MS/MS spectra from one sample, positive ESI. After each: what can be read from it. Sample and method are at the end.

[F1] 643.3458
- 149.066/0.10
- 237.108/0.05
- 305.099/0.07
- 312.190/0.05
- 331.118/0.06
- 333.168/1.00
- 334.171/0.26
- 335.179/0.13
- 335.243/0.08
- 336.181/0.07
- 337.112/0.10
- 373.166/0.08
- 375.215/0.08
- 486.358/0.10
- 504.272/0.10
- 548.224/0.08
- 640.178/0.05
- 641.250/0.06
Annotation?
Formula candidates: C34H52NaO10+ (score 0.14, explains 82%). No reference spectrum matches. tR 333 s.

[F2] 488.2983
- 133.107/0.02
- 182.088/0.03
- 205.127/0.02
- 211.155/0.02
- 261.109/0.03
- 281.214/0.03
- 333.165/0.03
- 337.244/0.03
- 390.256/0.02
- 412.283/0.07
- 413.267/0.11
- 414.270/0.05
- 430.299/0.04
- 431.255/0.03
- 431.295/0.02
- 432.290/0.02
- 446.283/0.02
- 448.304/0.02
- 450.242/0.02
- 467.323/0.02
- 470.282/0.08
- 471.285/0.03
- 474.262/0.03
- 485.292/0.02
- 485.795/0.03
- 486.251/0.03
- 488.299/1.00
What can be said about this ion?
Losses from the precursor: C2H5NO2 to 413.267. Tentatively glycocholic acid, CC(CCC(=O)NCC(=O)O)C1CCC2C3C(O)CC4CC(O)CCC4(C)C3CC(O)C12C or a related isomer (C26H43NO6, [M+Na]+). tR 339 s.

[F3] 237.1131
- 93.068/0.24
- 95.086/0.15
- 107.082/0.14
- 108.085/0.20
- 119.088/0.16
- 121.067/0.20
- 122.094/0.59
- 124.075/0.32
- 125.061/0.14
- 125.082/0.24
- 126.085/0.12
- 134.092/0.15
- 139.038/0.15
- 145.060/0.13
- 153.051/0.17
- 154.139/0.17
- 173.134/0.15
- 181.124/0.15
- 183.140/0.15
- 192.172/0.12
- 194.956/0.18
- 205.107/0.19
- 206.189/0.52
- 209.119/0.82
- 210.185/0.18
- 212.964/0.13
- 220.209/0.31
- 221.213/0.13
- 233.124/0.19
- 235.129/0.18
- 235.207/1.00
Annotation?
Losses from the precursor: CO to 209.119. Ion formula C13H17O4+; adduct and structure open. A better scan would help confirm this. Some main peaks are unassigned, so the spectrum may be mixed. tR 377 s.

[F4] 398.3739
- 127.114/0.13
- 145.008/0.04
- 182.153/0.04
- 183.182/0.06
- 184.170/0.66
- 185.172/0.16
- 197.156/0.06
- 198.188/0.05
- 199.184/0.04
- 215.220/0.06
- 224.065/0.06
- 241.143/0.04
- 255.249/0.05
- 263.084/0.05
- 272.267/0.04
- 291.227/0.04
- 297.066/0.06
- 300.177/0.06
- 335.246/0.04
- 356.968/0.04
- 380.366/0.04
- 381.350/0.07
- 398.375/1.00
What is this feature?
Losses from the precursor: NH3 to 381.350. Best ion formula, uncertain: C23H48N3O2+. tR 372 s.
Possible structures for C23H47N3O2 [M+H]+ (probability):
- CC(C)CCCCCC(=O)NCCN(C)CCNC(=O)CCCCCC(C)C (in silico): 0.10
- CCCCCCCC(=O)NC(C)CN(C)CC(C)NC(=O)CCCCCCC: 0.06
- none of these: 0.84

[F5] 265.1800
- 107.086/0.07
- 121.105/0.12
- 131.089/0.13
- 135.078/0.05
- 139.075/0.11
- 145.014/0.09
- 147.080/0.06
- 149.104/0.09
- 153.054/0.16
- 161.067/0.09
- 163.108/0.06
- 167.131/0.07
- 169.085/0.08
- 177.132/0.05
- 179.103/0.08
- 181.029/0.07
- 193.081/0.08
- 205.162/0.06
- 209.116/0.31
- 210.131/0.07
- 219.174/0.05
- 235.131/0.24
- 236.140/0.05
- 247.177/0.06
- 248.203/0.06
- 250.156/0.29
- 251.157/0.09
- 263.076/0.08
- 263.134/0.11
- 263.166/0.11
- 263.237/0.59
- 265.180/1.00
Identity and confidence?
Best ion formula, uncertain: C16H25O3+. tR 369 s.

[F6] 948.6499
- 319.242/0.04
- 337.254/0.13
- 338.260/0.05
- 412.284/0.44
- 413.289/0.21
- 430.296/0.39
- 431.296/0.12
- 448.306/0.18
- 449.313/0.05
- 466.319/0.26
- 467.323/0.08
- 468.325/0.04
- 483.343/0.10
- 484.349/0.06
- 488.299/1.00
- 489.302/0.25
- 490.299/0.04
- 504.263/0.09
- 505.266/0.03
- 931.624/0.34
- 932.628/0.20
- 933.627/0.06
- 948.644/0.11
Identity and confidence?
Losses from the precursor: NH3 to 931.624. Tentatively glycocholic acid, CC(CCC(=O)NCC(=O)O)C1CCC2C3C(O)CC4CC(O)CCC4(C)C3CC(O)C12C or a related isomer (C26H43NO6, [2M+NH4]+). Class: Steroids and steroid derivatives. This ion alone may not settle the call. tR 337 s.

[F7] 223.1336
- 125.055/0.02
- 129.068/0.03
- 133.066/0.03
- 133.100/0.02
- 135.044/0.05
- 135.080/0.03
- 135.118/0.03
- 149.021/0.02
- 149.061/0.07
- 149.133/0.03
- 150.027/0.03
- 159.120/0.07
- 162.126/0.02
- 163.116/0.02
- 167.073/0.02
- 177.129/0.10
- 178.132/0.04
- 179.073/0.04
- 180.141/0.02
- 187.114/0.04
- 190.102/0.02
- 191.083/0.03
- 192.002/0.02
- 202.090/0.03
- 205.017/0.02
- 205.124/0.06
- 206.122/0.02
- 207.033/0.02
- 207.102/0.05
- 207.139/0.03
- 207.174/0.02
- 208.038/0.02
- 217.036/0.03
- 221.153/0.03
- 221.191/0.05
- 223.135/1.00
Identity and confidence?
Losses from the precursor: H2O to 205.124, 2 H2O to 187.114, CH2O2 to 177.129, C2H2O3 to 149.133. Ion formula C13H19O3+; adduct and structure open. tR 342 s.

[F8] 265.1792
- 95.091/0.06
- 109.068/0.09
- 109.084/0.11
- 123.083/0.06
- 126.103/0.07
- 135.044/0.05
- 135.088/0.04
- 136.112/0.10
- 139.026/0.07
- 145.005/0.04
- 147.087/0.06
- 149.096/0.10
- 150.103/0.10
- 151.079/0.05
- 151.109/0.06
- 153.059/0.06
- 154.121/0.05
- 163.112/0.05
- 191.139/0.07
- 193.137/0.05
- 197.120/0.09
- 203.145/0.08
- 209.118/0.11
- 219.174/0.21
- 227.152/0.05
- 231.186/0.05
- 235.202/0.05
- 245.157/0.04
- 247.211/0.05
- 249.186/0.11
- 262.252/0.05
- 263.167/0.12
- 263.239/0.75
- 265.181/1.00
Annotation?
Losses from the precursor: CH2O2 to 219.174, C4H8 to 209.118. Best ion formula, uncertain: C16H25O3+. tR 402 s.

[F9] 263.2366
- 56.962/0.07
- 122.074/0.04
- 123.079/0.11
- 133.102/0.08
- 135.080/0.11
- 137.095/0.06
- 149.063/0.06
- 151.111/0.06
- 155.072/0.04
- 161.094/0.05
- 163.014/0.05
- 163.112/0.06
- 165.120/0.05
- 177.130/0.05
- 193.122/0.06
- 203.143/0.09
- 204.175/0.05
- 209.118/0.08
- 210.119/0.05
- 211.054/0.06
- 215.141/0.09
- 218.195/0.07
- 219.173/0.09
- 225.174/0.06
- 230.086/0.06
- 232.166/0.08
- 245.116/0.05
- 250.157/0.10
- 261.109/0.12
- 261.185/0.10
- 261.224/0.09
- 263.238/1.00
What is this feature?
Best ion formula, uncertain: C18H31O+. tR 405 s.

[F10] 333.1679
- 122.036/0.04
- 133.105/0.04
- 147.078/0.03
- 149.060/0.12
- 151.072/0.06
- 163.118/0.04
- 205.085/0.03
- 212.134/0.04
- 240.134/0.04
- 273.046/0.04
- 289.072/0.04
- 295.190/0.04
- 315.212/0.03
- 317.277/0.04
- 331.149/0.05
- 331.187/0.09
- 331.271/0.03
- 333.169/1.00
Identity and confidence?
Best ion formula, uncertain: C17H26NaO5+. A better scan would help confirm this. tR 366 s.

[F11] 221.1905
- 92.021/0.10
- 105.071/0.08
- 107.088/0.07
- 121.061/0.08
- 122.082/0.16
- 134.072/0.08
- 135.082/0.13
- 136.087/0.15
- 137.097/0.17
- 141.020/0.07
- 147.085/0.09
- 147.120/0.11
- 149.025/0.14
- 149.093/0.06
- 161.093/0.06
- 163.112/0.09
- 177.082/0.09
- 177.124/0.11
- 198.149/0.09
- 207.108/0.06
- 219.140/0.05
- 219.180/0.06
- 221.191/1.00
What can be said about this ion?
Best ion formula, uncertain: C15H25O+. tR 311 s.

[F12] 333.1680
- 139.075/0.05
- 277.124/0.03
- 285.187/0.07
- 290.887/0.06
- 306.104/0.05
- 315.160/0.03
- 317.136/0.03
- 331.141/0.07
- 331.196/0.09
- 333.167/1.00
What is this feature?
Losses from the precursor: H2O to 315.160. Best ion formula, uncertain: C17H26NaO5+. A better scan would help confirm this. tR 335 s.

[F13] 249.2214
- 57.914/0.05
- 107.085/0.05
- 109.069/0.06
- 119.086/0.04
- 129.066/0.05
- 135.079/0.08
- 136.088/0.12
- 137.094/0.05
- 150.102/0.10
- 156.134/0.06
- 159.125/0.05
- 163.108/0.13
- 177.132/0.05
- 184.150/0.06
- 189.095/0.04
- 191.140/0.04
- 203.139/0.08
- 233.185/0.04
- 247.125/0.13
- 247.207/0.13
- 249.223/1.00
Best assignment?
Best ion formula, uncertain: C17H29O+. A better scan would help confirm this. tR 363 s.

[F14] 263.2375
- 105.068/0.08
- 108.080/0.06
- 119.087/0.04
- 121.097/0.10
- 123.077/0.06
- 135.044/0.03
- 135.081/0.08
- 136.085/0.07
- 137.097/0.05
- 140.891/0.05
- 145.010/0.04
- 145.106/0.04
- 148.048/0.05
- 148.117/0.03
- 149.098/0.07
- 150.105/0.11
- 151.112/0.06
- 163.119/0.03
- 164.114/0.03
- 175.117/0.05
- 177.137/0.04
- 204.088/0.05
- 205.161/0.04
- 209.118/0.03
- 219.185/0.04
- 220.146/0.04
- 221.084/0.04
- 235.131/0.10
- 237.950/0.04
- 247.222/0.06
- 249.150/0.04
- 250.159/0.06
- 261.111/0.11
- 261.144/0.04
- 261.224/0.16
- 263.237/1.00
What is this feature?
Best ion formula, uncertain: C18H31O+. tR 382 s.

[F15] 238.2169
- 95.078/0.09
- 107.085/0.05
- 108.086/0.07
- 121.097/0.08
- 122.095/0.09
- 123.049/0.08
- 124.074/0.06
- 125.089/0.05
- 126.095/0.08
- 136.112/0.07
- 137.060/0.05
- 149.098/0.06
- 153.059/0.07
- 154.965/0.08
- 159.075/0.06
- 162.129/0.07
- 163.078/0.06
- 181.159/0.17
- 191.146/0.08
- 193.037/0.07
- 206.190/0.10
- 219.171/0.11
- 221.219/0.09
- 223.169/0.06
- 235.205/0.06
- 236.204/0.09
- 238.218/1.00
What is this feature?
Best ion formula, uncertain: C15H28NO+. tR 406 s.

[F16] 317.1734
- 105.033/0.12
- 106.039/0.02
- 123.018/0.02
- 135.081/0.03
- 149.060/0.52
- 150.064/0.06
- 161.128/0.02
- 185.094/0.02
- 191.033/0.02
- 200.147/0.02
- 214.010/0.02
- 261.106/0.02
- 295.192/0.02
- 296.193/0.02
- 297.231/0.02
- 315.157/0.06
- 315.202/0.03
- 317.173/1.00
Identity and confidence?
Best ion formula, uncertain: C17H26NaO4+. tR 394 s.

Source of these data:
Source: Tunicata
MS platform: Bruker Maxis qTOF
Preparation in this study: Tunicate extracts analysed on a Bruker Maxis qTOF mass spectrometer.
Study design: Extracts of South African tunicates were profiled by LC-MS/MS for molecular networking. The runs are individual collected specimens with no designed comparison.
Method: Bruker Maxis qTOF
Setting: South Africa marine collection
Material: tunicate extract
Title: South African Tunicate Collection
